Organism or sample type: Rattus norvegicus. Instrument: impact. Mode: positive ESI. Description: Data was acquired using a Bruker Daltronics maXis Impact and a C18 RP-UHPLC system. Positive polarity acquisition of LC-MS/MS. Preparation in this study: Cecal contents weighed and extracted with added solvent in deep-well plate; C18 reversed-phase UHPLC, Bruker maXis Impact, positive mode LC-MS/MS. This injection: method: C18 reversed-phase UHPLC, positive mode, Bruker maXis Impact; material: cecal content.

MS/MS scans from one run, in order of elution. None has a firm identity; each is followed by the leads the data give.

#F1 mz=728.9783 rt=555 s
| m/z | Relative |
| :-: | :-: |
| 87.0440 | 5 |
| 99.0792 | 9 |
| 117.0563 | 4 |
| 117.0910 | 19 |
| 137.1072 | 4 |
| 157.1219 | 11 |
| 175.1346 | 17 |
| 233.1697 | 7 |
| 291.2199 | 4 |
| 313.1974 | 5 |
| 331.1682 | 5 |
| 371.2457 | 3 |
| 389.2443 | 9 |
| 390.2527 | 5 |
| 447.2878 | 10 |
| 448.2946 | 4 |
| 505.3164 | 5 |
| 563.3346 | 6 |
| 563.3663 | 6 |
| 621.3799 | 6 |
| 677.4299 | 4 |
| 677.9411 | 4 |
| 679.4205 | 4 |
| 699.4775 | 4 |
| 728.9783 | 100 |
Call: Small ions: 137.1072 C8H13N2+, 87.0440 C4H7O2+.

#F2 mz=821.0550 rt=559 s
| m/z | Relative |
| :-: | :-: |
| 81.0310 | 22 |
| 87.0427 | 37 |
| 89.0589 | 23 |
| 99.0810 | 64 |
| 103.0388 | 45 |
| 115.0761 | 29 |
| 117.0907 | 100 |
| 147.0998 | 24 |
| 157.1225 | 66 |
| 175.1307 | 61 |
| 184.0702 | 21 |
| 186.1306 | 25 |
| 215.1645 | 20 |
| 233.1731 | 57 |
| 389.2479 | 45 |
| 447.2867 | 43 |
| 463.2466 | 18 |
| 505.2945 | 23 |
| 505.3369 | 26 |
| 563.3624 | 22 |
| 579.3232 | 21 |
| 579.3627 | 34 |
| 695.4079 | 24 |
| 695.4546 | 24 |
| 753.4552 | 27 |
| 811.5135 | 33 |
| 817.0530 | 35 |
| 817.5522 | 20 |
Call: Small ions: 115.0761 C6H11O2+, 103.0388 C4H7O3+, 99.0810 C6H11O+.

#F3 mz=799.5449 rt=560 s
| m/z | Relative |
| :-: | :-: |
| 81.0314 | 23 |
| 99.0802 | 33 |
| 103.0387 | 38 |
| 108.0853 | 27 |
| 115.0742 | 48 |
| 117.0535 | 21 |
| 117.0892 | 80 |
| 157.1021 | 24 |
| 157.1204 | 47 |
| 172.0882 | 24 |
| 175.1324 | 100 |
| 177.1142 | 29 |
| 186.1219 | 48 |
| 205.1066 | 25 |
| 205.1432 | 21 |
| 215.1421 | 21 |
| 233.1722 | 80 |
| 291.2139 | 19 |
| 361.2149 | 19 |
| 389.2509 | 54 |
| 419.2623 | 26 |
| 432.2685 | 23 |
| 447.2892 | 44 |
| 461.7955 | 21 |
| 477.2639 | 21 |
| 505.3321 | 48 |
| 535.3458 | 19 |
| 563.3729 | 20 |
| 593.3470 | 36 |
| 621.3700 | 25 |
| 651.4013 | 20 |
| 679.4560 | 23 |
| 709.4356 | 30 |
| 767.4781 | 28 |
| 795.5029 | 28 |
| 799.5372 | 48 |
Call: Small ions: 157.1021 C12H13+, 103.0387 C4H7O3+.

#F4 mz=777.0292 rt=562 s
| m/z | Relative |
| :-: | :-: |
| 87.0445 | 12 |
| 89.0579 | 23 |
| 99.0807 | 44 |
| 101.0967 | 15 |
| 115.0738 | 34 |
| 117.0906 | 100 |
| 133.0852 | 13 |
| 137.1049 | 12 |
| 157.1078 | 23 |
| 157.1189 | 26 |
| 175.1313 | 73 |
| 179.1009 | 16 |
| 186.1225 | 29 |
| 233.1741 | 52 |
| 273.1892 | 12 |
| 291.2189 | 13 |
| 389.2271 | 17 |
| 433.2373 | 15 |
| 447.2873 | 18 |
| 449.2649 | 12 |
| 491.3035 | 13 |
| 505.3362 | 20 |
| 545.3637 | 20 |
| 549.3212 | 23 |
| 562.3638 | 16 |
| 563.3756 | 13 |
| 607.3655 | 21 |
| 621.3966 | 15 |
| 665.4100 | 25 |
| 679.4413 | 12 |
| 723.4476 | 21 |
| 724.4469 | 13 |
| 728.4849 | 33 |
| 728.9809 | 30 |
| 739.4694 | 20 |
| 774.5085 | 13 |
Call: Small ions: 101.0967 C6H13O+, 87.0445 C4H7O2+.

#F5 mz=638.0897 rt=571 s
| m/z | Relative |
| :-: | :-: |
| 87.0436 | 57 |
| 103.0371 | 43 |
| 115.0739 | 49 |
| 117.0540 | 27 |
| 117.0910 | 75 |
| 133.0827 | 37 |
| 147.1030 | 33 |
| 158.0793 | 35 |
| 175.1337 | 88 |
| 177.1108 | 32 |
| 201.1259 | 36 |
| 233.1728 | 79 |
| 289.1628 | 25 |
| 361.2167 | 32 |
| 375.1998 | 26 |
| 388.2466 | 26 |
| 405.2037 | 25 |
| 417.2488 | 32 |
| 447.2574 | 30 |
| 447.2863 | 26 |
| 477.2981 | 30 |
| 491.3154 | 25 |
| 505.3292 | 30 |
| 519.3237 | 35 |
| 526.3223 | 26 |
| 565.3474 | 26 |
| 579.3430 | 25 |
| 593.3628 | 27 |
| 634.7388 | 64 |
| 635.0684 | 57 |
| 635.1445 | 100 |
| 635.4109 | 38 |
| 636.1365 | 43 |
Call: Small ions: 117.0540 C5H9O3+, 87.0436 C4H7O2+.

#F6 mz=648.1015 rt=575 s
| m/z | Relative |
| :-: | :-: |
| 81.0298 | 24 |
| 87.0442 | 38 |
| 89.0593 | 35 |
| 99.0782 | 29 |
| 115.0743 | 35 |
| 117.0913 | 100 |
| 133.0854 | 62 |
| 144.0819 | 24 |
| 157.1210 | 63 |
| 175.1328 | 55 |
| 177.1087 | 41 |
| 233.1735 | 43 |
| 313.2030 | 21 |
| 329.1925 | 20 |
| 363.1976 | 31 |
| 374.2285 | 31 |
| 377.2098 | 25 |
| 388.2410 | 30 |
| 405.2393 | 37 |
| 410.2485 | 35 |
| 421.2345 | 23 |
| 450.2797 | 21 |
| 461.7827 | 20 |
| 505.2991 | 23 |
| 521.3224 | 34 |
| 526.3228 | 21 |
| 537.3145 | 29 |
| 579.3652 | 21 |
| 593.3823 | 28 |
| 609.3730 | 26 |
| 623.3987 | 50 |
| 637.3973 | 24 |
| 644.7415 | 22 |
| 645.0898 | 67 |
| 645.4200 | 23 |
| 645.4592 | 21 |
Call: Small ions: 144.0819 C10H10N+, 89.0593 C4H9O2+, 87.0442 C4H7O2+.

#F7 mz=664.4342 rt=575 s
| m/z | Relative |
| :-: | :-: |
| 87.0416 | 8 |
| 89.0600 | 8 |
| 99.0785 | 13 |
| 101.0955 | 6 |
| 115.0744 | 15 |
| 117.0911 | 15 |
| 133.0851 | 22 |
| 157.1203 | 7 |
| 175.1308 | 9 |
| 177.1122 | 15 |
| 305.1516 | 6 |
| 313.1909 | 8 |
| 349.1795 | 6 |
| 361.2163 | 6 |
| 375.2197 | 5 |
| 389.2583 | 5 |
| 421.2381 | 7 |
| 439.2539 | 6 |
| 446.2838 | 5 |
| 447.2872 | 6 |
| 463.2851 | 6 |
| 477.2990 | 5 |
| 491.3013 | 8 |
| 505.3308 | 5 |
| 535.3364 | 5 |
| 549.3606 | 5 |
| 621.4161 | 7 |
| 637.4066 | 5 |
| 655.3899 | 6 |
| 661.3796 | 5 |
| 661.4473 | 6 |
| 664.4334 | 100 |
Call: Best ion formula, uncertain: C30H66NO12S+. The call may need more than this one scan.

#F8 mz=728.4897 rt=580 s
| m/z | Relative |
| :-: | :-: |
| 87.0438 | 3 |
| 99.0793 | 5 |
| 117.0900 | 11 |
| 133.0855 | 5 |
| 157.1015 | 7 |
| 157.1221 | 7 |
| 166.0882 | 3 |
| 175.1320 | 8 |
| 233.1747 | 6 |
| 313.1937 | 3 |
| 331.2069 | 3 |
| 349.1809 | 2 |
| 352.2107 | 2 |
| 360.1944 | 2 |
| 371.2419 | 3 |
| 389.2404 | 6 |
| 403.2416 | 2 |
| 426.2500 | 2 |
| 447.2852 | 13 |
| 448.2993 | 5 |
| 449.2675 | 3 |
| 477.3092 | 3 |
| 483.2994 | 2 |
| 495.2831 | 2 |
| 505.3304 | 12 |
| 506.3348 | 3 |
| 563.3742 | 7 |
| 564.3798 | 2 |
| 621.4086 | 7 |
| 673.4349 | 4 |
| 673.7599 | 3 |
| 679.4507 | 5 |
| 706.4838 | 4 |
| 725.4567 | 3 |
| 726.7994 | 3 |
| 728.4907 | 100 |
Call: Small ions: 157.1015 C12H13+, 87.0438 C4H7O2+.

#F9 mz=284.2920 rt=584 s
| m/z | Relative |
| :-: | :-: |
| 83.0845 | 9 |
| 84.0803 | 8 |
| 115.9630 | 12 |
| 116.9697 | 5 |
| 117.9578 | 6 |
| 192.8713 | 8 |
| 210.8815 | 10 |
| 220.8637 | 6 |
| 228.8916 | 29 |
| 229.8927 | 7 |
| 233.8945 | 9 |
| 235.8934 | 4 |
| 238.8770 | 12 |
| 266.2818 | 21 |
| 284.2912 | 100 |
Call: Precursor loses H2O to 266.2818. Small ions: 84.0803 C5H10N+.

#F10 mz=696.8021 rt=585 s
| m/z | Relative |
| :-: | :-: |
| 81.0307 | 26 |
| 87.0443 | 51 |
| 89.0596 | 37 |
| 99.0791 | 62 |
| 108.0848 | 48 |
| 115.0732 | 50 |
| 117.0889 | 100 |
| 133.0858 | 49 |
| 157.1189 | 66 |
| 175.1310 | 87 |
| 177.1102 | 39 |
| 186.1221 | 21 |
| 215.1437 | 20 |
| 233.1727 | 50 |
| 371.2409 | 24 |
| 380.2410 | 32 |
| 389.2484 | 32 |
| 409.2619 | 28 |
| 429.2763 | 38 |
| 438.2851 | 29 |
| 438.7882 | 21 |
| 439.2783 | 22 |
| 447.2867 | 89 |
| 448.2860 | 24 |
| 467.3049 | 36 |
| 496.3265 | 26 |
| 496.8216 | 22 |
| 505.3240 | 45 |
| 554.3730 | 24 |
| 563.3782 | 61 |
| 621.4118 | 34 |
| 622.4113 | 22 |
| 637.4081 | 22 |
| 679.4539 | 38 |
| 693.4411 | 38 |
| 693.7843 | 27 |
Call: Small ions: 89.0596 C4H9O2+, 87.0443 C4H7O2+.

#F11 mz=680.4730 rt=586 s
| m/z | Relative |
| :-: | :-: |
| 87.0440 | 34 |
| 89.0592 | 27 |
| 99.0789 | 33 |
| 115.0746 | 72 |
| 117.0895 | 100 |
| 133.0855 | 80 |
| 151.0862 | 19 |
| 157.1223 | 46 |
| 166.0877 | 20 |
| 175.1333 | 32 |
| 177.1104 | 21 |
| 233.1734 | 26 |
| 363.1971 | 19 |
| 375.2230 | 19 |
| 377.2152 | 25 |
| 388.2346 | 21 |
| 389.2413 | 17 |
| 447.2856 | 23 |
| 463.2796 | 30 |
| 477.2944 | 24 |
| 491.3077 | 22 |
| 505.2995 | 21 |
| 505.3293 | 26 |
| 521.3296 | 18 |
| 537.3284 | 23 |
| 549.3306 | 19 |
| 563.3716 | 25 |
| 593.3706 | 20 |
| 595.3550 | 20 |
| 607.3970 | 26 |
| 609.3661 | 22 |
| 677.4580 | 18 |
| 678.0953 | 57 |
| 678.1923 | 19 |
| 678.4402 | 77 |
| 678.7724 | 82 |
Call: Small ions: 166.0877 C9H12NO2+, 89.0592 C4H9O2+, 87.0440 C4H7O2+.

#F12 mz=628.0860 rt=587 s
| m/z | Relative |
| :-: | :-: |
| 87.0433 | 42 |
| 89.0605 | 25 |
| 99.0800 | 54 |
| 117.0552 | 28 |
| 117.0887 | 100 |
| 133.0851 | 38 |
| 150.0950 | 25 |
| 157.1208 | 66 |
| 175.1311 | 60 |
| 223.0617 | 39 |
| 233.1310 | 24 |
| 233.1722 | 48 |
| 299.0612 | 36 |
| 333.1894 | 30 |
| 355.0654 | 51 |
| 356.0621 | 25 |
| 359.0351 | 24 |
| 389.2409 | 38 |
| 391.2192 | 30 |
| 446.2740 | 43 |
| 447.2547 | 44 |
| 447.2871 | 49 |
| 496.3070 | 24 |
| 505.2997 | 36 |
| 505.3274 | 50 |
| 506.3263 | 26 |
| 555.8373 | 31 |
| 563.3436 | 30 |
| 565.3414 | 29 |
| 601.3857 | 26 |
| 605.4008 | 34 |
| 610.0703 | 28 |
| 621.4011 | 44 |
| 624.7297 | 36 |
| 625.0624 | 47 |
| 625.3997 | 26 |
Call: Small ions: 117.0552 C5H9O3+, 89.0605 C4H9O2+.

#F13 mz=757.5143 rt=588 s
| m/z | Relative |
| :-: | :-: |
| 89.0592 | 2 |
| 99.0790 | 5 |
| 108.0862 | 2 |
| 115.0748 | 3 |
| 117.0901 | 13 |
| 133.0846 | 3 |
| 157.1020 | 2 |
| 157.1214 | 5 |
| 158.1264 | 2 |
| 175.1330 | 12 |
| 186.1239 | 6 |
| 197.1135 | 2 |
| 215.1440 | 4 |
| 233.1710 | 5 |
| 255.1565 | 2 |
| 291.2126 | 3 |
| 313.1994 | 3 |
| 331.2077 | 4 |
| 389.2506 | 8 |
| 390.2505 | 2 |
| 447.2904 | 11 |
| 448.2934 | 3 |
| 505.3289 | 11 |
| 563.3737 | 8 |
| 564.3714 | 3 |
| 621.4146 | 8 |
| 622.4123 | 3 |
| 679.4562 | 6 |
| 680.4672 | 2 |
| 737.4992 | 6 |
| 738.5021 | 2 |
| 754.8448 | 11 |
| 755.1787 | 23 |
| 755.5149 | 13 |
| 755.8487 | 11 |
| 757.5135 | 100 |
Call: Small ions: 157.1020 C12H13+, 89.0592 C4H9O2+.

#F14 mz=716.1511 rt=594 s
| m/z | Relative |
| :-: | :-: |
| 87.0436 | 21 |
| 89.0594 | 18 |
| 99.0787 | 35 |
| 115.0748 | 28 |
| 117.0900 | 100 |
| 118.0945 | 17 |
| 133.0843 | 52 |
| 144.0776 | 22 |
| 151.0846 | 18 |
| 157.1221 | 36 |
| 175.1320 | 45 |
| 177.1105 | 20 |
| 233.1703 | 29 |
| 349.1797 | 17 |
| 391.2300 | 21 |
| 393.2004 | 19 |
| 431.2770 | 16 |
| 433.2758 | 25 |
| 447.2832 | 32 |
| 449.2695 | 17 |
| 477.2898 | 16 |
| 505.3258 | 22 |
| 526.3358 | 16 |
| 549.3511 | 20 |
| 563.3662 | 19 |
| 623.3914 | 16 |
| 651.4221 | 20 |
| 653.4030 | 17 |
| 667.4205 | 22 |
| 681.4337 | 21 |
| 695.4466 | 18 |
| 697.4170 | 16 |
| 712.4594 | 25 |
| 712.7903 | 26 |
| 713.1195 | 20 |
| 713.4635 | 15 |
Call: Small ions: 89.0594 C4H9O2+, 87.0436 C4H7O2+.

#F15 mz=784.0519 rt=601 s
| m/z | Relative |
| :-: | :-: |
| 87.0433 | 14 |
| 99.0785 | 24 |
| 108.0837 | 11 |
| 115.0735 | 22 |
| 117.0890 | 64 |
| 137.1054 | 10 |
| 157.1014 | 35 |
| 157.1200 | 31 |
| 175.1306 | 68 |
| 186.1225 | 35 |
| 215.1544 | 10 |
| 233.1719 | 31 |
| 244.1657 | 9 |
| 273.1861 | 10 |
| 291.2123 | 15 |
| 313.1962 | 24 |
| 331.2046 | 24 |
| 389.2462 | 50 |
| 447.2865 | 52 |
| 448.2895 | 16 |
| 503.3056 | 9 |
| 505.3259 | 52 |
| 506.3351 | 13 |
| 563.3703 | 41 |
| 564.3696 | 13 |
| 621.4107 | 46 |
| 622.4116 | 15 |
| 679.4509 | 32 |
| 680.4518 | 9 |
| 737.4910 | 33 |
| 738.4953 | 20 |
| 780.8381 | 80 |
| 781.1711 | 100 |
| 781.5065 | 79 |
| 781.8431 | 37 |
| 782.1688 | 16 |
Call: Small ions: 157.1014 C12H13+, 87.0433 C4H7O2+.
